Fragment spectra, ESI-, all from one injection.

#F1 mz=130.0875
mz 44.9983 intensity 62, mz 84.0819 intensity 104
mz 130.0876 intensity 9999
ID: Composition C6H12NO2-; not identified further. A better scan would help confirm this. RT = 5.2 min Collision energy 77.
Peaks: 130.0876: precursor | 84.0819: C5H10N- (CH2O2 lost) | 44.9983: CHO2- (C5H11N lost)

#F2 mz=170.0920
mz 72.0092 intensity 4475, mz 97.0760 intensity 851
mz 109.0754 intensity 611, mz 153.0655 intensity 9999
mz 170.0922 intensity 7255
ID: Losses from the precursor: NH3 to 153.0655. RT = 5.2 min Collision energy 77.

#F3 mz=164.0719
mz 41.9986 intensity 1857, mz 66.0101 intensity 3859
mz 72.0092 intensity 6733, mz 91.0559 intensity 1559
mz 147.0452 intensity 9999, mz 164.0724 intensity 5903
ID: Tentatively Phenylalanine, NC(Cc1ccccc1)C(=O)O or a related isomer (C9H11NO2, [M-H]-). RT = 5.3 min Collision energy 77.
Structure candidates for C9H11NO2 [M-H]-, most likely first: Phenylalanine, NC(Cc1ccccc1)C(=O)O: 0.41 | not listed: 0.59
Peaks: 164.0724: precursor | 147.0452: C9H7O2- (NH3 lost) | 91.0559: C7H7- (C2H3NO2 lost) | 72.0092: C2H2NO2- (C7H8 lost) | 41.9986: CNO- (C8H10O lost)

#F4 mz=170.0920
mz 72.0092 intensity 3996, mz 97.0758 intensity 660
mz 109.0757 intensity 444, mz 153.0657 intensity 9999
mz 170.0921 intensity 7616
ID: Losses from the precursor: NH3 to 153.0657. RT = 5.2 min Collision energy 77.

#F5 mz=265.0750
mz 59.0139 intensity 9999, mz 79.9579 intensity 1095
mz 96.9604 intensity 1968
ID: Ion C10H17O6S-, likely [M-H]- of C10H18O6S; structure open. A better scan would help confirm this. RT = 5.2 min Collision energy 77.
Peaks: 96.9604: HO4S- (C10H16O2 lost) | 59.0139: C2H3O2-

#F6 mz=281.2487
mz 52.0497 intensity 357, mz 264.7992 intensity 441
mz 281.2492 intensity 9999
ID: Composition C18H33O2-; not identified further. A better scan would help confirm this. RT = 5.1 min Collision energy 77.

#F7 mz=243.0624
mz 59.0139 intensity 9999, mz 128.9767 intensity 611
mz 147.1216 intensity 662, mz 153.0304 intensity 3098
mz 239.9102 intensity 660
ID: Best ion formula, uncertain: C9H11N2O6-. The spectrum may be mixed. RT = 5.2 min Collision energy 77.
Structure candidates for C9H12N2O6 [M-H]-, most likely first: O=C1CCN(C2OC(CO)C(O)C2=O)C(=O)N1 (in silico): 0.07 | 5-(3,4,5-trihydroxyoxan-2-yl)-1H-pyrimidine-2,4-dione, O=c1[nH]cc(C2OCC(O)C(O)C2O)c(=O)[nH]1: 0.06 | not listed: 0.87
Peaks: 153.0304: C6H5N2O3- (C3H6O3 lost) | 59.0139: C2H3O2- (C7H8N2O4 lost)

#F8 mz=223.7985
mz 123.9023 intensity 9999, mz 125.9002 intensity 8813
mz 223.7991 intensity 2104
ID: Reads as inorganic or metal-containing ion. RT = 5.1 min Collision energy 77.

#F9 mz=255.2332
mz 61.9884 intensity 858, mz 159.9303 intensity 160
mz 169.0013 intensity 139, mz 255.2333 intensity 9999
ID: Composition C16H31O2-; not identified further. RT = 5.2 min Collision energy 77.

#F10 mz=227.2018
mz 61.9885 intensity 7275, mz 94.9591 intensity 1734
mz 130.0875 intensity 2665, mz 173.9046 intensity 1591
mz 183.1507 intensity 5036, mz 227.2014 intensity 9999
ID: Composition C14H27O2-; not identified further. The spectrum may be mixed. RT = 5.2 min Collision energy 77.

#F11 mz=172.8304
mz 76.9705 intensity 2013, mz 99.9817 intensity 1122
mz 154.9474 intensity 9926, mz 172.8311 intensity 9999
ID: Reads as inorganic or metal-containing ion. A better scan would help confirm this. RT = 5.2 min Collision energy 77.

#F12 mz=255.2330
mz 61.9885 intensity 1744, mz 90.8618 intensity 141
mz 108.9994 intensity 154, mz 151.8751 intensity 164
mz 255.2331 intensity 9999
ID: Composition C16H31O2-; not identified further. RT = 5.1 min Collision energy 77.

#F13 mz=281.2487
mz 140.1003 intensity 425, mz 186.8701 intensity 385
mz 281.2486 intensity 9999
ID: Composition C18H33O2-; not identified further. A better scan would help confirm this. RT = 5.2 min Collision energy 77.

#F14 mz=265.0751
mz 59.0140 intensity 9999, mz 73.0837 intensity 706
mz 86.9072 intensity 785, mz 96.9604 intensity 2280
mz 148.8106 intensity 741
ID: Ion C10H17O6S-, likely [M-H]- of C10H18O6S; structure open. RT = 5.2 min Collision energy 77.
Peaks: 96.9604: HO4S- (C10H16O2 lost) | 59.0140: C2H3O2-

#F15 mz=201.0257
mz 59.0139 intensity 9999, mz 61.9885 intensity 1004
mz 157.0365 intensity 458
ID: Formula candidates: C5H13O4S2- (49% of fragment height). RT = 5.3 min Collision energy 77.

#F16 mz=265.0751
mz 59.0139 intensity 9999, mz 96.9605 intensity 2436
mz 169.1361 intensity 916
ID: Best ion formula, uncertain: C10H17O6S-. RT = 5.3 min Collision energy 77.
Peaks: 96.9605: HO4S- (C10H16O2 lost) | 59.0139: C2H3O2-

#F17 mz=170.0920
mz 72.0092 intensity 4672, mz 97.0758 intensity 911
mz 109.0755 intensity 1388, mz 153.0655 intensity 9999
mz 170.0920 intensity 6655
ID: Losses from the precursor: NH3 to 153.0655. RT = 5.3 min Collision energy 77.

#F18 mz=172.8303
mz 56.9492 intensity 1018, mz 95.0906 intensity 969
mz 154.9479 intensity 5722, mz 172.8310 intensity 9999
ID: Reads as inorganic or metal-containing ion. A better scan would help confirm this. RT = 5.1 min Collision energy 77.

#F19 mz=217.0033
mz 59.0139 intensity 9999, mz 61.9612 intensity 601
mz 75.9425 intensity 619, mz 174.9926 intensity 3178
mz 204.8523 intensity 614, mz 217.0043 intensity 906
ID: Losses from the precursor: C2H2O to 174.9926. RT = 5.2 min Collision energy 77.

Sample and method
Sample origin: Escherichia coli
Acquired on: Thermo Orbitrap Exploris 240
Time: 0 h
Dose: 4x MIC
Strain: clinical isolate
Material: bacterial cell pellet
Dataset: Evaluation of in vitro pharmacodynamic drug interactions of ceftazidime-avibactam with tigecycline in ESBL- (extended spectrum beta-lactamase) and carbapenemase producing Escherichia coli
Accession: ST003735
